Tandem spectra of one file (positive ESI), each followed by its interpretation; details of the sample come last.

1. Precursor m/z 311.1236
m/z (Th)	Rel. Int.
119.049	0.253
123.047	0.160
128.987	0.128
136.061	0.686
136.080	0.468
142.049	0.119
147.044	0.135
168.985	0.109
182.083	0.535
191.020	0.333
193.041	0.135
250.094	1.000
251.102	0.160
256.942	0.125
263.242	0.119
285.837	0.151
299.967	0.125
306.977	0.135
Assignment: Ion formula probably C14H19N2O6+. Retention time: 2.2 min.

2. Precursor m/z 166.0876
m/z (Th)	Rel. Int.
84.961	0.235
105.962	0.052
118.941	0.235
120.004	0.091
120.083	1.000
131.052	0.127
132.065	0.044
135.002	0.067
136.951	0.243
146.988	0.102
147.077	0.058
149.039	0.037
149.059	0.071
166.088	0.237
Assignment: Losses from the precursor: H2O + NH3 to 131.052, CH2O2 to 120.083. Retention time: 2.2 min.

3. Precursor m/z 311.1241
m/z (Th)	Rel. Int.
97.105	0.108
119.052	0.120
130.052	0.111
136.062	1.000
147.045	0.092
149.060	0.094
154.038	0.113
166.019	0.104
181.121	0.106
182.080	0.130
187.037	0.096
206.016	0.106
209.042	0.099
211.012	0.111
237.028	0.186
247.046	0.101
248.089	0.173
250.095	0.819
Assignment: Ion formula C14H19N2O6+; adduct and structure open. A better scan would help confirm this. Retention time: 2.2 min.

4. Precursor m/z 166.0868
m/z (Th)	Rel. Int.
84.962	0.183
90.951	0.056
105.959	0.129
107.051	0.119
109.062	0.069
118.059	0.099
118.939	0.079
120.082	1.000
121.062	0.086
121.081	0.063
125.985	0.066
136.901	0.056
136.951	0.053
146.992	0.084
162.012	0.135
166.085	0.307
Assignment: Ion formula probably C9H12NO2+. Retention time: 2.2 min.
Peak assignments: 120.082 = C8H10N+ loss of CH2O2

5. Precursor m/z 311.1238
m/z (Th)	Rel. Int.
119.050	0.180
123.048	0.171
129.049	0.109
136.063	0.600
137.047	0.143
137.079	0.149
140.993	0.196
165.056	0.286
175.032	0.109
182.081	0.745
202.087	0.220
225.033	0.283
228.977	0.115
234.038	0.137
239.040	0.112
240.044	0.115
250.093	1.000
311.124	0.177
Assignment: Ion formula probably C14H19N2O6+. Retention time: 2.2 min.

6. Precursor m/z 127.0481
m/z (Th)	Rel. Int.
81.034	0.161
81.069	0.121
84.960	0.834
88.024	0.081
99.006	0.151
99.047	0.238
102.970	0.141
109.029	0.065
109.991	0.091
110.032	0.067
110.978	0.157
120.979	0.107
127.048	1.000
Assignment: Unassigned. Retention time: 2.2 min.

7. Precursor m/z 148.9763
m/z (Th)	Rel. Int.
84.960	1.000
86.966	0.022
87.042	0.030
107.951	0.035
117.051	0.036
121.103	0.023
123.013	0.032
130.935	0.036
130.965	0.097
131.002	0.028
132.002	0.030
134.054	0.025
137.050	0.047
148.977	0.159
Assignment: Reads as inorganic or metal-containing ion. Retention time: 2.2 min.

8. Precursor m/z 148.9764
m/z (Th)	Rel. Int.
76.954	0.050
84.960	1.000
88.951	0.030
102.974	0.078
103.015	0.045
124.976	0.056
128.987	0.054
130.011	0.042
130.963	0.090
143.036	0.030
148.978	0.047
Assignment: Reads as iron adduct ion (FeC2H7NO3+). Retention time: 2.3 min.

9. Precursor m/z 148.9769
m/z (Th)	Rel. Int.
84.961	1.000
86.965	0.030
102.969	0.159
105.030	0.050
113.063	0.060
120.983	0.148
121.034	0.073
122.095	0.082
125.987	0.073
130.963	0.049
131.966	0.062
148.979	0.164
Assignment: Reads as iron adduct ion (FeC2H7NO3+). Retention time: 2.3 min.

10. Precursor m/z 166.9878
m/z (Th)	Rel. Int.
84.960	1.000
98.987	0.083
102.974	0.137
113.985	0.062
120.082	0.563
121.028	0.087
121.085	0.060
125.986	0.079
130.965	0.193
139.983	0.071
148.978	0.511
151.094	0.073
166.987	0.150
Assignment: Reads as inorganic or metal-containing ion. Retention time: 2.3 min.

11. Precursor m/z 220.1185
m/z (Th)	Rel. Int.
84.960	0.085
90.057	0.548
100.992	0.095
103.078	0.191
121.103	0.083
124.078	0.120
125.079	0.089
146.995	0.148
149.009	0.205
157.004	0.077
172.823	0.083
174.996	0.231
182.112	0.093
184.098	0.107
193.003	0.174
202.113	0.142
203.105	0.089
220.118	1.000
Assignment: Ion formula C9H18NO5+; adduct and structure open. A better scan would help confirm this. Much of the strong signal is not assigned to this ion. Retention time: 2.3 min.

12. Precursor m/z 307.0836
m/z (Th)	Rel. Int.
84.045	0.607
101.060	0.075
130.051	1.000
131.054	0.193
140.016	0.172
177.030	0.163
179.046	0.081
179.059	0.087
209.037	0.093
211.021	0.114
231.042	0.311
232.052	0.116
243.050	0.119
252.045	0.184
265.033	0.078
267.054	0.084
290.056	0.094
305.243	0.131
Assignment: Losses from the precursor: C2H5NO2 to 232.052. Small ions: 130.051 C5H8NO3+, 84.045 C4H6NO+. Commonly read as 84.045 (glutamate or glutamine fragment), though other structures fit. Retention time: 2.4 min.

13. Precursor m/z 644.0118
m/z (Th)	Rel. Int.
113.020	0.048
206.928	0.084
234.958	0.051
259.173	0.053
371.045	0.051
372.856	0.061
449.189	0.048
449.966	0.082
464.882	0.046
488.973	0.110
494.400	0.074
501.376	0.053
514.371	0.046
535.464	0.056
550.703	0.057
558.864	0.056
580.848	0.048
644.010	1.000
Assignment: Reads as inorganic or metal-containing ion. Retention time: 2.4 min.

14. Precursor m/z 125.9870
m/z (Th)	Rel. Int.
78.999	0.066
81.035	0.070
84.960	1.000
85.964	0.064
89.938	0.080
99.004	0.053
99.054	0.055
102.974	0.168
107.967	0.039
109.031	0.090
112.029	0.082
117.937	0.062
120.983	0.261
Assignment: Reads as calcium adduct ion (CaC3H4NO2+). Retention time: 2.5 min.

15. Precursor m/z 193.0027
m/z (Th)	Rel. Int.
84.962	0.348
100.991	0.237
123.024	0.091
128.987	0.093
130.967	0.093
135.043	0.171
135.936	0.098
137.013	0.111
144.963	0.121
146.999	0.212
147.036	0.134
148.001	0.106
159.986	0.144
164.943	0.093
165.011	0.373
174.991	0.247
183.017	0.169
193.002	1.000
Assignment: Losses from the precursor: CH2O2 to 146.999, CH2O2 + H2O to 128.987. Retention time: 2.5 min.

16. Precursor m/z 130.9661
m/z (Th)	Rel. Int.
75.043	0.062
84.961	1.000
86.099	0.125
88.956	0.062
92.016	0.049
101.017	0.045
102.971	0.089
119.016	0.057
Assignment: Reads as inorganic or metal-containing ion. Retention time: 2.5 min.

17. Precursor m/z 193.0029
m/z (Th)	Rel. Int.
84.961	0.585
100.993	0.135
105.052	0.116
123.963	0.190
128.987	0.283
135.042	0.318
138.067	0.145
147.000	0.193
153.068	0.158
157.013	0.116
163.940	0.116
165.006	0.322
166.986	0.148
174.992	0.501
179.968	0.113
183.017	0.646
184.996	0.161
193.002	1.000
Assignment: Losses from the precursor: H2O to 174.992, CH2O2 + H2O to 128.987. Retention time: 2.5 min.

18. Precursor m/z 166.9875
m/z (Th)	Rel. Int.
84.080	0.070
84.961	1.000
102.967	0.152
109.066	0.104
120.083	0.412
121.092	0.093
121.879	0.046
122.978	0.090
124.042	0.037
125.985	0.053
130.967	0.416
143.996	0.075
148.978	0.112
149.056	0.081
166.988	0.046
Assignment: Reads as inorganic or metal-containing ion. Retention time: 2.5 min.

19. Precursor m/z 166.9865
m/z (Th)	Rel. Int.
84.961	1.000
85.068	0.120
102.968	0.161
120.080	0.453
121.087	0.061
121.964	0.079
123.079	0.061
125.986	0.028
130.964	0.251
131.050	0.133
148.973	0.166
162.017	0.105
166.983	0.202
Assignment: Reads as inorganic or metal-containing ion. Retention time: 2.6 min.

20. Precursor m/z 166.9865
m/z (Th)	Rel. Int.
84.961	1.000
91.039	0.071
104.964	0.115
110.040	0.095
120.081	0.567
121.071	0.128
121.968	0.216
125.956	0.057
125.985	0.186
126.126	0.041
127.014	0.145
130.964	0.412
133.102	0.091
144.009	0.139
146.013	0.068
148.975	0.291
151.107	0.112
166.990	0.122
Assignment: Reads as inorganic or metal-containing ion. Retention time: 2.6 min.

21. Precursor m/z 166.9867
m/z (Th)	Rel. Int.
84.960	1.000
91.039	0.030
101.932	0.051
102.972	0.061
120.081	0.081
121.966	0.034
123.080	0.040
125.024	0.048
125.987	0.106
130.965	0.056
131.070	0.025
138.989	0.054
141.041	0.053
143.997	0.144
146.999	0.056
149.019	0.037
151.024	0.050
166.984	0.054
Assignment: Reads as inorganic or metal-containing ion. Retention time: 2.7 min.

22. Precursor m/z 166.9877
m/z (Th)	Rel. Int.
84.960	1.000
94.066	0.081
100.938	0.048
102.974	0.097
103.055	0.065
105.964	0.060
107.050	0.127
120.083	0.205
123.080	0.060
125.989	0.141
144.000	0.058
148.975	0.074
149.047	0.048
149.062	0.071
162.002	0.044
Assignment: Reads as inorganic or metal-containing ion. Retention time: 2.7 min.

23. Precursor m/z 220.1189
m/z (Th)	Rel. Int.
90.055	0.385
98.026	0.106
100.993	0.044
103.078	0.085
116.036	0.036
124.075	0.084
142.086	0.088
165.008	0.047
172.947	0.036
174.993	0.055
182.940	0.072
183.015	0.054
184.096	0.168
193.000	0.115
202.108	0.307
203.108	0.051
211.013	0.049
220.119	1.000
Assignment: Ion formula C9H18NO5+; adduct and structure open. A better scan would help confirm this. Retention time: 2.7 min.

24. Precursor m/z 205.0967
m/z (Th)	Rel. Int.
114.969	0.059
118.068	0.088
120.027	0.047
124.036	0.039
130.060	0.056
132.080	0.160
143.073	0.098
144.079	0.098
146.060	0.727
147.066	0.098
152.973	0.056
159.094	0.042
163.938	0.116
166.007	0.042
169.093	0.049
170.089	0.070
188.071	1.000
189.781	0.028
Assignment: C11H13N2O2+; most likely C11H12N2O2 as [M+H]+. No structure assigned. A better scan would help confirm this. Retention time: 2.8 min.
Peak assignments: 146.060 = C9H8NO+ loss of C2H5NO | 188.071 = C11H10NO2+ loss of NH3
Candidates for C11H12N2O2 [M+H]+, with the chance of each: Tryptophan, NC(Cc1c[nH]c2ccccc12)C(=O)O: 21% | 2-(1H-indol-3-ylmethylamino)acetic acid, O=C(O)CNCc1c[nH]c2ccccc12: 3% | none of these: 76%

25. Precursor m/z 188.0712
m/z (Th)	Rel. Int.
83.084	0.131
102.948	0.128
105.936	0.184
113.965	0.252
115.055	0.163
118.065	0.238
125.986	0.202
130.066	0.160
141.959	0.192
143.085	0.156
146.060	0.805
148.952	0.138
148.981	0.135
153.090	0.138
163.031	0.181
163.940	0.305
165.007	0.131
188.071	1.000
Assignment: Ion formula C11H10NO2+; adduct and structure open. A better scan would help confirm this. Much of the strong signal is not assigned to this ion. Retention time: 2.8 min.

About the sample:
Sample origin: Mus musculus
Instrument: maXis 4G
Preparation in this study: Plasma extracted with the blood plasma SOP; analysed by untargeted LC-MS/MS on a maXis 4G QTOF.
Sample metadata: group: specific-pathogen-free mouse
Data set: Nobel twin study blood plasma
